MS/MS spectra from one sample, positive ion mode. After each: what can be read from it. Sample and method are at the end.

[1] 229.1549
64.9527, 4 / 70.0656, 100 (C4H8N+) / 73.0036, 4 / 84.9601, 6 / 93.0708, 4 (C7H9+) / 124.8942, 5 / 128.0578, 4 / 139.1427, 5 / 229.1557, 22 (precursor)
Which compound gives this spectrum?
Ion C11H21N2O3+, likely [M+H]+ of C11H20N2O3; structure open. A better scan would help confirm this. Eluted at 1.7 min.
Ranked candidates for C11H20N2O3 [M+H]+: Pro-ile, CCC(C)C(NC(=O)C1CCCN1)C(=O)O, p=0.22; none of these, p=0.78

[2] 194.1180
58.0658, 19 (C3H8N+) / 107.0496, 3 (C7H7O+ (loss of C4H9NO)) / 135.0443, 64 (C8H7O2+ (loss of C3H9N)) / 149.0600, 3 (C9H9O2+ (loss of C2H7N)) / 194.1179, 100 (precursor)
What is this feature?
[M]+ of C11H16NO2; best candidate, uncertain: (4-carboxyphenyl)methyl-trimethylazanium, C[N+](C)(C)Cc1ccc(C(=O)O)cc1. Eluted at 1.7 min.
Ranked candidates for C11H16NO2 [M]+: (4-carboxyphenyl)methyl-trimethylazanium, C[N+](C)(C)Cc1ccc(C(=O)O)cc1, p=0.58; (3-carboxyphenyl)methyl-trimethylazanium, C[N+](C)(C)Cc1cccc(C(=O)O)c1, p=0.06; none of these, p=0.36

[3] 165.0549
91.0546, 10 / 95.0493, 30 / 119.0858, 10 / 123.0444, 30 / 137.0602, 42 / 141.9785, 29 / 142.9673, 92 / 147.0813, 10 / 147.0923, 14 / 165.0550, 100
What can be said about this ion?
The ion is C9H9O3+. Eluted at 1.7 min.

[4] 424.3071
62.0605, 4 / 70.0657, 5 (C4H8N+) / 81.0704, 5 (C6H9+) / 102.0917, 100 (C5H12NO+) / 123.1173, 28 (C9H15+) / 150.1715, 3 / 242.2205, 4 / 302.1961, 8 (C15H28NO5+) / 322.7318, 4 / 424.3063, 21 (precursor)
What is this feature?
Ion C24H42NO5+, likely [M+H]+ of C24H41NO5; structure open. Eluted at 1.7 min.

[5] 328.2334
89.0600, 100 (C4H9O2+) / 133.0861, 67 (C6H13O3+) / 177.1127, 28 (C8H17O4+) / 195.1248, 4 / 283.1756, 79 (C12H27O7+ (loss of C2H7N))
Which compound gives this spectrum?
[M+NH4]+ of C14H30O7; best candidate, uncertain: CCOCCOCCOCCOCCOCCOCCO. Class: Organooxygen compounds. Eluted at 1.8 min.
Ranked candidates for C14H30O7 [M+NH4]+: CCOCCOCCOCCOCCOCCOCCO, p=0.63; none of these, p=0.37

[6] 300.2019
89.0600, 100 (C4H9O2+) / 133.0863, 50 (C6H13O3+) / 177.1127, 19 / 283.1755, 35 (C12H27O7+ (loss of NH3))
Which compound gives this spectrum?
[M+NH4]+ of C12H26O7; best candidate, uncertain: Hexaethylene glycol, OCCOCCOCCOCCOCCOCCO. Class: Organooxygen compounds. Eluted at 1.8 min.
Ranked candidates for C12H26O7 [M+NH4]+: Hexaethylene glycol, OCCOCCOCCOCCOCCOCCO, p=0.62; none of these, p=0.38

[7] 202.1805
57.0705, 13 (C4H9+) / 61.9866, 5 / 62.0606, 100 (C2H8NO+) / 98.8811, 6 / 123.1173, 23 (C9H15+ (loss of C2H9NO2)) / 146.1179, 9 (C7H16NO2+ (loss of C4H8)) / 202.1810, 33 (precursor)
What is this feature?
Likely 4-Hydroxy-1-(2-hydroxyethyl)-2,2,6,6-tetramethylpiperidine, CC1(C)CC(O)CC(C)(C)N1CCO (C11H23NO2, [M+H]+). Eluted at 1.8 min.
Ranked candidates for C11H23NO2 [M+H]+: 4-Hydroxy-1-(2-hydroxyethyl)-2,2,6,6-tetramethylpiperidine, CC1(C)CC(O)CC(C)(C)N1CCO, p=0.84; none of these, p=0.16

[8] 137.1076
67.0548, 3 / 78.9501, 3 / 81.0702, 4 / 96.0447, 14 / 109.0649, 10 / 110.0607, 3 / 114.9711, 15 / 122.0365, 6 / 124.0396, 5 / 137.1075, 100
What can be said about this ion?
Best ion formula, uncertain: C8H13N2+. Eluted at 1.9 min.

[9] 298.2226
87.0443, 21 (C4H7O2+) / 89.0600, 100 (C4H9O2+) / 103.0392, 69 (C4H7O3+) / 104.0427, 6 / 131.0704, 9 (C6H11O3+) / 132.0415, 5 / 133.0862, 50 (C6H13O3+) / 177.1124, 7 / 195.1233, 57 (C8H19O5+) / 253.1649, 43 (C11H25O6+ (loss of C2H7N))
Best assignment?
Best ion formula, uncertain: C13H32NO6+. Eluted at 1.9 min.

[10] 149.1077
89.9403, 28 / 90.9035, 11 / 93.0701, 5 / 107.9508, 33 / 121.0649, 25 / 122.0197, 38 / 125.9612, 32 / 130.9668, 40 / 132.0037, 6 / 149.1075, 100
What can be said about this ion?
The ion is C9H13N2+. This ion alone may not settle the call. Eluted at 1.9 min.

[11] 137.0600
78.9499, 6 / 81.0702, 14 (C6H9+ (loss of C2O2)) / 91.0545, 16 (C7H7+ (loss of CH2O2)) / 95.0492, 6 (C6H7O+ (loss of C2H2O)) / 96.0447, 12 / 109.0651, 18 (C7H9O+ (loss of CO)) / 114.9709, 23 / 122.0365, 13 (C7H6O2+•) / 124.0394, 11 / 137.0601, 100 (precursor)
Identity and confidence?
Ion C8H9O2+, likely [M+H]+ of C8H8O2; structure open. Eluted at 1.9 min.

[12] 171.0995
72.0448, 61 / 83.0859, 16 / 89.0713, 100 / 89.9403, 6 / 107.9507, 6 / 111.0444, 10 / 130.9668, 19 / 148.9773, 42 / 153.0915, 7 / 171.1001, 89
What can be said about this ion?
Small ions: 111.0444 C6H7O2+. Eluted at 1.9 min.

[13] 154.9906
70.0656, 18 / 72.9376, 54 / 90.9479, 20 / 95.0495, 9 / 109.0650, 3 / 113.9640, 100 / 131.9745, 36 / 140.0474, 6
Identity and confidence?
Likely inorganic or metal-containing ion. Eluted at 1.9 min.

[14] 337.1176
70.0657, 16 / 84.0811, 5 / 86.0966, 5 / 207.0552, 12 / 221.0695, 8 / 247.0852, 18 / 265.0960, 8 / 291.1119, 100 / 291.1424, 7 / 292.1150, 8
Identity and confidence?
Precursor loses CH2O2 to 291.1119. Small ions: 86.0966 C5H12N+, 70.0657 C4H8N+. Eluted at 2.0 min.

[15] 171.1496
72.0448, 60 (C3H6NO+ (loss of C6H13N)) / 83.0857, 19 (C6H11+ (loss of C3H8N2O)) / 89.0712, 85 (C3H9N2O+ (loss of C6H10)) / 89.9400, 9 / 112.1122, 8 (C7H14N+ (loss of C2H5NO)) / 125.9615, 16 / 130.9669, 24 / 148.0185, 8 / 148.9776, 70 / 171.1495, 100 (precursor)
What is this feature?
[M+H]+ of C9H18N2O; best candidate, uncertain: 3-Cyclohexyl-1,1-dimethylurea, CN(C)C(=O)NC1CCCCC1. Eluted at 2.0 min.
Ranked candidates for C9H18N2O [M+H]+: 3-Cyclohexyl-1,1-dimethylurea, CN(C)C(=O)NC1CCCCC1, p=0.59; none of these, p=0.41

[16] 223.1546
57.0341, 3 / 59.0498, 66 (C3H7O+) / 87.0443, 5 (C4H7O2+) / 89.0600, 100 (C4H9O2+) / 103.0758, 11 (C5H11O2+) / 107.0707, 7 (C4H11O3+) / 147.1020, 8 (C7H15O3+ (loss of C3H8O2))
What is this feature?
[M+H]+ of C10H22O5; probably Tetraglyme, COCCOCCOCCOCCOC or a near isomer. Class: Organooxygen compounds. Eluted at 2.0 min.
Ranked candidates for C10H22O5 [M+H]+: Tetraglyme, COCCOCCOCCOCCOC, p=0.35; CC(O)COC(C)COCCOCCO (in silico), p=0.04; none of these, p=0.61

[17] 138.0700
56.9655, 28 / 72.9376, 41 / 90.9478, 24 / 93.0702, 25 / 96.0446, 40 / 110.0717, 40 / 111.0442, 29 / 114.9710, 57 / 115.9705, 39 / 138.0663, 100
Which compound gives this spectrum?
Unassigned. Eluted at 2.0 min.

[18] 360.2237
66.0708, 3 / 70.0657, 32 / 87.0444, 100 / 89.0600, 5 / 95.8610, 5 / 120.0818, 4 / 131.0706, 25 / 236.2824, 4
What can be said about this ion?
Small ions: 131.0706 C6H11O3+, 87.0444 C4H7O2+, 70.0657 C4H8N+. Eluted at 2.0 min.

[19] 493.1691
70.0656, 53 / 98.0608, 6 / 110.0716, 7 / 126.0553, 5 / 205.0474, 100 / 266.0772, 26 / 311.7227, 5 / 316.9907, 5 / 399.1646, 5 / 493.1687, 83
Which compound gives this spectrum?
Small ions: 126.0553 C6H8NO2+, 110.0716 C5H8N3+, 98.0608 C5H8NO+, 70.0656 C4H8N+. Formula candidates: C20H25N6O9+ (82% of fragment height). Eluted at 2.0 min.

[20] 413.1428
70.0657, 61 (C4H8N+) / 84.0812, 8 (C5H10N+) / 120.0659, 15 (C4H10NO3+) / 136.0619, 100 (C5H6N5+ protonated adenine) / 162.0414, 88 (C6H4N5O+) / 203.1582, 6 / 271.1063, 6 / 281.0992, 66 / 299.1451, 7 / 390.7787, 6
Which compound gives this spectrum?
Likely N6-Threonylcarbamoyladenosine, CC(O)C(NC(=O)Nc1ncnc2c1ncn2C1OC(CO)C(O)C1O)C(=O)O (C15H20N6O8, [M+H]+). Class: Purine nucleosides. Eluted at 2.0 min.
Ranked candidates for C15H20N6O8 [M+H]+: N6-Threonylcarbamoyladenosine, CC(O)C(NC(=O)Nc1ncnc2c1ncn2C1OC(CO)C(O)C1O)C(=O)O, p=0.73; none of these, p=0.27

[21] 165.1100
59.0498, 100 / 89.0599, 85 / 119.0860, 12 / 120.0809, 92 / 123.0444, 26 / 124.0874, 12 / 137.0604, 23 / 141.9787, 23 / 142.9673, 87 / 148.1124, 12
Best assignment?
Small ions: 89.0599 C4H9O2+. Eluted at 2.0 min.

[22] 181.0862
110.0365, 9 (C6H6O2+•) / 121.0651, 9 (C8H9O+ (loss of C2H4O2)) / 123.0444, 26 (C7H7O2+ (loss of C3H6O)) / 124.0509, 6 / 135.0809, 10 (C9H11O+ (loss of CH2O2)) / 140.0346, 9 / 163.0758, 12 (C10H11O2+ (loss of H2O)) / 163.0872, 10 / 176.9815, 17 / 181.0866, 100 (precursor)
Annotation?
Ion C10H13O3+, likely [M+H]+ of C10H12O3; structure open. Eluted at 2.0 min.

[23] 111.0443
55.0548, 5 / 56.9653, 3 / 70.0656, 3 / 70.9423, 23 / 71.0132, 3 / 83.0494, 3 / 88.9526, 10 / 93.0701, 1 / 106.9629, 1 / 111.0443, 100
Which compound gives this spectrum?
Precursor loses CO to 83.0494. Small ions: 83.0494 C5H7O+, 71.0132 C3H3O2+, 55.0548 C4H7+. Eluted at 2.1 min.

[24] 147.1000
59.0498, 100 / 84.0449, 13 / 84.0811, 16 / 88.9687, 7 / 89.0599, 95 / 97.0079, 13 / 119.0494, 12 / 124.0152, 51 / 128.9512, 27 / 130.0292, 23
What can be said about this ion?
Small ions: 89.0599 C4H9O2+. Eluted at 2.1 min.

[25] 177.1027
58.0658, 6 (C3H8N+) / 93.0705, 4 (C7H9+ (loss of C3H4N2O)) / 119.0491, 15 (C8H7O+ (loss of C2H6N2)) / 121.0652, 8 (C8H9O+ (loss of C2H4N2)) / 145.0285, 6 / 149.0602, 7 / 149.1077, 21 (C9H13N2+ (loss of CO)) / 150.0924, 9 (C9H12NO+ (loss of HCN)) / 172.9533, 6 / 177.1031, 100 (precursor)
Annotation?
Ion C10H13N2O+, likely [M+H]+ of C10H12N2O; structure open. Eluted at 2.1 min.
Ranked candidates for C10H12N2O [M+H]+: 6-methyl-5,6,7,8-tetrahydroquinazoline-4-carbaldehyde, CC1CCc2ncnc(C=O)c2C1, p=0.24; none of these, p=0.76

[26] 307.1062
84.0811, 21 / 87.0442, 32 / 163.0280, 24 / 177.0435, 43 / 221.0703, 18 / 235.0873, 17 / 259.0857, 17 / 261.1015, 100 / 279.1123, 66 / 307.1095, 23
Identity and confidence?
Likely metal adduct ion. Eluted at 2.1 min.

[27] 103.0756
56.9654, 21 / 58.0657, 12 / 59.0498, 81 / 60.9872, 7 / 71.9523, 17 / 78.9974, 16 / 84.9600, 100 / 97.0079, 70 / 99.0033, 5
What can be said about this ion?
The ion is C5H11O2+. Much of the strong signal is not assigned to this ion. Eluted at 2.1 min.

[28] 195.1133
58.0658, 3 (C3H8N+) / 135.0443, 11 (C8H7O2+ (loss of C2H8N2)) / 135.0918, 7 (C8H11N2+ (loss of C2H4O2)) / 136.0760, 4 (C8H10NO+ (loss of C2H5NO)) / 138.0665, 25 / 147.0921, 5 (C9H11N2+ (loss of CH4O2)) / 149.1078, 23 (C9H13N2+ (loss of CH2O2)) / 177.1027, 44 (C10H13N2O+ (loss of H2O)) / 178.1066, 3 / 195.1133, 100 (precursor)
Annotation?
Ion C10H15N2O2+, likely [M+H]+ of C10H14N2O2; structure open. Eluted at 2.1 min.

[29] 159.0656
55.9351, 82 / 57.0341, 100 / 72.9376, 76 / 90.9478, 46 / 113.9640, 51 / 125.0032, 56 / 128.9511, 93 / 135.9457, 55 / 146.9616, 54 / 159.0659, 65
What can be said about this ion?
Best ion formula, uncertain: C7H11O4+. Much of the strong signal is not assigned to this ion. Eluted at 2.1 min.

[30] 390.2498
70.0656, 89 (C4H8N+) / 84.0447, 13 (C4H6NO+) / 84.0814, 10 (C5H10N+) / 101.0710, 10 / 102.0917, 100 (C5H12NO+) / 123.1169, 15 (C9H15+) / 127.0869, 8 / 177.0267, 9 / 316.3473, 9 / 390.2489, 31 (precursor)
What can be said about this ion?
Best ion formula, uncertain: C19H36NO7+. A better scan would help confirm this. Eluted at 2.1 min.

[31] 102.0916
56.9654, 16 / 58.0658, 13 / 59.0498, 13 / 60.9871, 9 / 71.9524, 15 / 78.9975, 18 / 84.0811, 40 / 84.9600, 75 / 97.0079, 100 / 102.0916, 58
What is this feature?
The ion is C5H12NO+. Much of the strong signal is not assigned to this ion. Eluted at 2.1 min.

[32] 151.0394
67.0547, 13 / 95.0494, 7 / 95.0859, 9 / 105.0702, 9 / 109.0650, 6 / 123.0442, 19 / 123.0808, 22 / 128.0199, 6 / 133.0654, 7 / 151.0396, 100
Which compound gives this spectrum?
The ion is C8H7O3+. Eluted at 2.1 min.

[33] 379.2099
70.0656, 26 (C4H8N+) / 115.0868, 13 (C5H11N2O+) / 120.0812, 16 (C8H10N+) / 140.0820, 20 (C6H10N3O+) / 197.1037, 37 (C8H13N4O2+) / 214.1308, 12 (C8H16N5O2+) / 215.1143, 9 (C8H15N4O3+) / 232.1410, 100 (C8H18N5O3+) / 305.1612, 8 (C15H21N4O3+ (loss of C2H6N2O)) / 379.2101, 81 (precursor)
Which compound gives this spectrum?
[M+H]+ of C17H26N6O4; probably Gly-Arg-Phe, NCC(=O)NC(CCCN=C(N)N)C(=O)NC(Cc1ccccc1)C(=O)O or a near isomer. Class: Polypeptides. Eluted at 2.2 min.
Ranked candidates for C17H26N6O4 [M+H]+: Gly-Arg-Phe, NCC(=O)NC(CCCN=C(N)N)C(=O)NC(Cc1ccccc1)C(=O)O, p=0.72; none of these, p=0.28

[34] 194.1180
58.0658, 20 (C3H8N+) / 107.0495, 5 (C7H7O+ (loss of C4H9NO)) / 135.0444, 64 (C8H7O2+ (loss of C3H9N)) / 136.0482, 3 / 138.0665, 15 / 149.0605, 3 (C9H9O2+ (loss of C2H7N)) / 149.1075, 2 / 177.1019, 5 / 194.1185, 100 (precursor)
Which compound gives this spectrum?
[M]+ of C11H16NO2; best candidate, uncertain: (4-carboxyphenyl)methyl-trimethylazanium, C[N+](C)(C)Cc1ccc(C(=O)O)cc1. Eluted at 2.2 min.
Ranked candidates for C11H16NO2 [M]+: (4-carboxyphenyl)methyl-trimethylazanium, C[N+](C)(C)Cc1ccc(C(=O)O)cc1, p=0.55; (3-carboxyphenyl)methyl-trimethylazanium, C[N+](C)(C)Cc1cccc(C(=O)O)c1, p=0.06; none of these, p=0.39

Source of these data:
Source: Homo sapiens
Mass spectrometer: Q Exactive
Study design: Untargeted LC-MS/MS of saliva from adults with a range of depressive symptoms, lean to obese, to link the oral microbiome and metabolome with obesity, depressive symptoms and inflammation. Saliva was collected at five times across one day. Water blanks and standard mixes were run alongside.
Time: 16:00 h
Material: saliva
Extract: 80% methanol
Dataset: SEED - Saliva Dataset
MassIVE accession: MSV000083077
